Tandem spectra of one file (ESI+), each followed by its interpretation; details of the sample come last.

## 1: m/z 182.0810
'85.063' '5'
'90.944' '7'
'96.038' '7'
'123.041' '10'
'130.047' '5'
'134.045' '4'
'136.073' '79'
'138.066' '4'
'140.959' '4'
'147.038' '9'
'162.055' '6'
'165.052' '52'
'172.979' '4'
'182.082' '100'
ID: Likely formula C9H11NO3 ([M+H]+, ion C9H12NO3+). A better scan would help confirm this. (p = 0.92). Retention time: 20 s.
Possible structures for C9H11NO3 [M+H]+ (probability): Tyrosine, NC(Cc1ccc(O)cc1)C(=O)O, p=23%; 2-[(2-hydroxyphenyl)methylamino]acetic acid, O=C(O)CNCc1ccccc1O, p=5%; none of these, p=72%

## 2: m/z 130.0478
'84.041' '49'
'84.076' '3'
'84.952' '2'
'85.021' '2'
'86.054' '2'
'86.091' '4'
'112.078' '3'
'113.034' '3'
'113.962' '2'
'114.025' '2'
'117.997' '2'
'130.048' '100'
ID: Composition C3H9NNaO3+; not identified further. A better scan would help confirm this. (p = 0.94). Retention time: 19 s.

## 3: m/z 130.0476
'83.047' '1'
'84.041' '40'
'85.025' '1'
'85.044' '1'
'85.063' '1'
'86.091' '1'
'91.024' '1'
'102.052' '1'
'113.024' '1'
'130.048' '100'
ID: Composition C3H9NNaO3+; not identified further. A better scan would help confirm this. (p = 0.93). Retention time: 21 s.

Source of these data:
Species: Homo sapiens
Instrument: maXis
Study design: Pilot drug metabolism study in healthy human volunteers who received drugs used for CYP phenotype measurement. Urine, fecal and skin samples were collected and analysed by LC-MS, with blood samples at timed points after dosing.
Sample metadata: material: skin; clinical group: healthy
Data set: DrugMetabolism
Tags: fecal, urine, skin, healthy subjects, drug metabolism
